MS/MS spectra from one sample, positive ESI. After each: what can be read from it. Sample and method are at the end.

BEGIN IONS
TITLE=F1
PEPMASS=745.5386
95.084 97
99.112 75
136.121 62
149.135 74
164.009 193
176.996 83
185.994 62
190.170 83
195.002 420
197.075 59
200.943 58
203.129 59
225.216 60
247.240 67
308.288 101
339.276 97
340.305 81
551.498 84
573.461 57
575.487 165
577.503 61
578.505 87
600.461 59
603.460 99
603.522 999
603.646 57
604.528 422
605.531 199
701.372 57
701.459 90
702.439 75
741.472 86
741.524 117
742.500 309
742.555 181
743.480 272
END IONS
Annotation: Best ion formula, uncertain: C41H78O9P+. This scan alone may not settle the call. Observed at 584 s.

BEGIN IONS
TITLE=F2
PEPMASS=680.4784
95.050 40 C6H7O+
110.105 59
146.007 43
155.177 42
237.220 54 C16H29O+
238.222 50
305.106 51
311.254 49
363.348 45
383.148 119
384.144 51
386.292 47
439.217 378
440.179 45
440.237 111 C26H35NO3P+
495.269 826 C30H40O4P+
496.121 47
496.280 385
497.283 62
536.484 48 C37H62NO+
538.484 40
551.330 999 C34H48O4P+
552.334 342
553.320 54
563.478 57
564.535 46
607.386 482 C38H56O4P+ loss of C4H11N
608.383 355 C37H55NO4P+ loss of C5H12
608.415 251
609.375 99
612.425 43
663.454 377 C42H64O4P+ loss of NH3
664.467 89
677.417 72
END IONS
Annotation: Best ion formula, uncertain: C42H67NO4P+. Confidence 0.63. Observed at 624 s.

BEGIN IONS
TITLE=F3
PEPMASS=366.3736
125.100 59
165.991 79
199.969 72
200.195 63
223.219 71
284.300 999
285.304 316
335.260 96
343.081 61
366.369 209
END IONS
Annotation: Composition C24H48NO+; not identified further. This scan alone may not settle the call. Much of the strong signal is not assigned to this ion. Observed at 582 s.

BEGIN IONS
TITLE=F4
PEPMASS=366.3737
128.103 80
144.138 93 C8H18NO+
145.000 63
182.163 110
186.177 83
199.959 206
248.234 77
271.975 75
284.294 999 C18H38NO+ loss of C6H10
285.295 87
285.317 57 C19H41O+ loss of C5H7N
307.221 61
326.118 43
352.069 92
364.312 50
364.352 52
366.373 422 precursor
END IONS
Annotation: Best ion formula, uncertain: C24H48NO+. Confidence 0.82. Observed at 583 s.

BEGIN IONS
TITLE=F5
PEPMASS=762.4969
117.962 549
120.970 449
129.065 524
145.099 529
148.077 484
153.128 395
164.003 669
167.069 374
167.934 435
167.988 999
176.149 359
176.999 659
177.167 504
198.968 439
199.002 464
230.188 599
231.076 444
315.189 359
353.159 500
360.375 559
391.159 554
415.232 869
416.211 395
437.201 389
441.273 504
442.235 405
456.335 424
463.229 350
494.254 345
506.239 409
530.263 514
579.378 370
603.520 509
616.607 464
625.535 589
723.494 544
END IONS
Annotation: Best ion formula, uncertain: C41H74NNaO8P+. This scan alone may not settle the call. Observed at 617 s.

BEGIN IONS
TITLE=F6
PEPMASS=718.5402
95.088 46
113.110 66
239.251 84
240.248 42
247.251 42
265.244 40
280.152 41 C15H22NO4+
295.180 44
308.298 55
339.288 56 C21H39O3+
452.298 41
453.210 53
577.535 999
578.543 305
579.471 52 C32H68O6P+
579.524 65
593.380 47
END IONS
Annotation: Composition C39H77NO8P+; not identified further. Class: Glycerophospholipids. This scan alone may not settle the call. Confidence 0.97. Observed at 590 s.

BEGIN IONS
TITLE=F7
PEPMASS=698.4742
120.923 101
120.969 320 C2H2O4P+
121.114 108
122.115 102
146.000 96 C4H5NO3P+
164.008 999 C2H8NNaO4P+
225.220 147 C15H29O+
237.233 124
265.268 95
289.231 97
325.284 102
327.374 84
384.310 88
413.202 119
445.268 86
519.369 180
535.421 161
535.469 661
536.483 334
556.202 90
557.455 497 C34H62NaO4+
558.412 84
558.462 330
559.468 155
559.505 88 C35H68NaO3+
561.498 213 C33H70O4P+
576.483 89
597.444 97
597.511 82
603.521 128
655.449 432
657.444 113
675.440 102
681.545 103
696.765 103
698.478 282 precursor
END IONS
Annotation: A weak lead: PE 31:1, C36H70NO8P, [M+Na]+. Confidence 0.58. Observed at 609 s.

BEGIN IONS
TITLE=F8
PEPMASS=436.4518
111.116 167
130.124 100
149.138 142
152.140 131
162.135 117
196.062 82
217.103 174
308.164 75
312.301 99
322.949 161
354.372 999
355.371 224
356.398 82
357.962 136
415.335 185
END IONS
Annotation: Composition C29H58NO+; not identified further. This scan alone may not settle the call. Observed at 616 s.

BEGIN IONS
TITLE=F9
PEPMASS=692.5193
95.084 78 C7H11+
109.098 135
123.117 201 C9H15+
125.135 69
136.123 68
137.064 74
147.118 87
153.117 67
167.991 66
171.084 73
207.113 88 C9H20O3P+
207.214 78
219.202 83
225.214 81
253.256 97
255.271 64
268.266 143
271.267 64
299.271 76 C22H35+
362.339 75 C24H44NO+
363.908 64
388.277 82
394.316 72
414.167 75
415.290 69
421.044 67
466.199 67
549.488 246 C35H65O4+
550.481 88 C34H64NO4+
551.495 999
552.461 74 C33H62NO5+
552.518 334
553.523 186 C35H69O4+
591.552 136
652.602 70
690.164 66
END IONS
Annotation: Best ion formula, uncertain: C37H75NO8P+. Confidence 0.82. Observed at 584 s.

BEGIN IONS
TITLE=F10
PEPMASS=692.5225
95.087 354
97.113 111
119.960 114
123.116 138 C9H15+
155.012 103
156.073 182
177.117 105
207.194 129
209.220 123
220.138 125
233.098 94
235.214 136
239.237 383 C16H31O+
240.246 194
253.238 201
266.260 122
282.296 83
294.264 118
319.265 100 C21H35O2+
369.287 81
437.212 135
452.214 120
465.320 109
525.285 173
539.175 81
548.441 90 C30H63NO5P+
549.490 192 C35H65O4+
549.526 147 C36H69O3+
550.481 107 C34H64NO4+
551.479 999 C31H68O5P+
552.441 459 C29H63NO6P+
552.487 984
553.484 101
553.522 177 C35H69O4+
689.459 151
690.523 88
END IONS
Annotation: Best ion formula, uncertain: C37H75NO8P+. Class: Glycerophospholipids. Confidence 0.75. Observed at 586 s.

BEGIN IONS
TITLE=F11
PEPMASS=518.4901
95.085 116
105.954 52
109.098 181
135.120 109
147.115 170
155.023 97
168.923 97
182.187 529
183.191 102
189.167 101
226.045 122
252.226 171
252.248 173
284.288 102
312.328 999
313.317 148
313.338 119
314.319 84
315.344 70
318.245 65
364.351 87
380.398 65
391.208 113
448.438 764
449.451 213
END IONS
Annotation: Best ion formula, uncertain: C34H64NO2+. This scan alone may not settle the call. Much of the strong signal is not assigned to this ion. Observed at 587 s.

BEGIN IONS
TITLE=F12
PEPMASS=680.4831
363.186 60
383.145 46
439.208 255
440.166 45
495.268 999 C30H40O4P+
496.267 208
536.462 45
551.329 672 C34H48O4P+
551.366 515 C35H52O3P+
552.351 266
553.341 68 C34H50O4P+
603.866 40
607.421 343 C39H60O3P+ loss of C3H7NO
608.401 116
608.419 132 C38H59NO3P+ loss of C4H8O
609.399 96
663.463 274
664.479 134
677.438 49
END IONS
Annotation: Likely Tris(2,4-di-tert-butylphenyl)phosphate, CC(C)(C)c1ccc(OP(=O)(Oc2ccc(C(C)(C)C)cc2C(C)(C)C)Oc2ccc(C(C)(C)C)cc2C(C)(C)C)c(C(C)(C)C)c1 (C42H63O4P, [M+NH4]+). Class: Organic phosphoric acids and derivatives. This scan alone may not settle the call. Confidence 0.74. Observed at 623 s.
Possible structures for C42H63O4P [M+NH4]+ (probability): Tris(2,4-di-tert-butylphenyl)phosphate, CC(C)(C)c1ccc(OP(=O)(Oc2ccc(C(C)(C)C)cc2C(C)(C)C)Oc2ccc(C(C)(C)C)cc2C(C)(C)C)c(C(C)(C)C)c1, p=74% | not listed, p=26%

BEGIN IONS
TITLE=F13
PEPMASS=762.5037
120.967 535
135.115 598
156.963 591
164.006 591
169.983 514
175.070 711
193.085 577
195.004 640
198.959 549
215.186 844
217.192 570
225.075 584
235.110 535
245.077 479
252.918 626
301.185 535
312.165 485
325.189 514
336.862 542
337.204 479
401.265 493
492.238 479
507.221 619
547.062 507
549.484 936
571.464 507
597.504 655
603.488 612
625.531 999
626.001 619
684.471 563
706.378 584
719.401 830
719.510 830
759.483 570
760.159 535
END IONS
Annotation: A weak lead: PE O-36:5;O, C41H74NO8P, [M+Na]+. Observed at 616 s.

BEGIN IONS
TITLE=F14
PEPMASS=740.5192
97.103 115
109.109 131
120.957 384
120.977 329
141.169 105
145.989 239
164.011 999
181.042 136
194.998 309
222.112 114 C12H16NO3+
225.234 109
273.976 126
406.016 121
433.201 128 C20H34O8P+
459.244 237 C21H41NaO7P+
503.011 113
548.399 125
577.501 452
578.476 213
578.524 555
579.487 133
596.122 121
599.414 109
599.487 751
600.466 210
600.529 320 C37H71NNaO3+
603.535 280
618.518 133
658.039 131
683.052 120
683.392 151
686.815 126
697.471 730 C37H71NaO8P+ loss of C2H5N
697.523 185
698.501 257
740.510 299 precursor
END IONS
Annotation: A weak lead: PE 34:1, C39H76NO8P, [M+Na]+. Confidence 0.58. Observed at 607 s.

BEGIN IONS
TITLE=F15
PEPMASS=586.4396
283.189 43
324.204 40
362.189 142 C20H29NO3P+
418.250 604 C24H37NO3P+
419.252 173
474.312 999 C28H45NO3P+
475.307 300
530.375 388 C32H53NO3P+ loss of C4H8
531.359 68
532.382 103
548.475 42
558.018 109
559.030 73
586.441 73 precursor
END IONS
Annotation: Likely formula C36H60NO3P ([M+H]+, ion C36H61NO3P+). Class: Benzene and substituted derivatives. This scan alone may not settle the call. Confidence 0.76. Observed at 588 s.
Possible structures for C36H60NO3P [M+H]+ (probability): CCCCN(CCCC)P(=O)(Oc1ccc(C(C)(C)C)cc1C(C)(C)C)Oc1ccc(C(C)(C)C)cc1C(C)(C)C (in silico), p=9% | CC(C)(C)c1cc(C(C)(C)C)c(OP(N)(=O)Oc2c(C(C)(C)C)cc(C(C)(C)C)cc2C(C)(C)C)c(C(C)(C)C)c1 (in silico), p=3% | not listed, p=88%

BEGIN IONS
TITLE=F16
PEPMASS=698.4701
95.091 165
120.962 514
137.167 207
146.003 136
164.006 702
182.173 167
211.182 129
215.045 140
237.253 149
238.245 133
311.225 127
375.113 165
387.960 145
449.000 119
510.486 141 C32H64NO3+
524.448 119 C35H58NO2+
535.470 687
536.478 299
537.476 217
557.284 124
557.457 999
558.399 122
558.426 153
558.464 228
559.472 154
575.453 129
577.422 133
601.558 129
631.545 185
655.417 381
655.500 119
655.627 153
656.470 156
658.411 161
683.417 169
684.478 162
END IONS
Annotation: Likely formula C36H70NO8P ([M+Na]+, ion C36H70NNaO8P+). Class: Glycerophospholipids. Confidence 0.80. Observed at 610 s.

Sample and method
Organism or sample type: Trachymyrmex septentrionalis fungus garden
Acquired on: maXis
Preparation in this study: Fungus garden extracted with DCM:MeOH 2:1; UPLC on Kinetex 1.7 um C18 column (50x2.1 mm) with maXis Q-TOF (Bruker) ESI MS/MS.
Study design: Fungus gardens of the ant Trachymyrmex septentrionalis were extracted and profiled by LC-MS/MS for metabolomics. Samples are numbered fungus garden extracts with no explicit treatment groups, alongside methanol blanks and standard mixes.
Method: C18 UHPLC, maXis Q-TOF ESI
Material: fungus garden
Extract: DCM:MeOH 2:1
Project: 20180213 NSF FGA metadata MassIVE
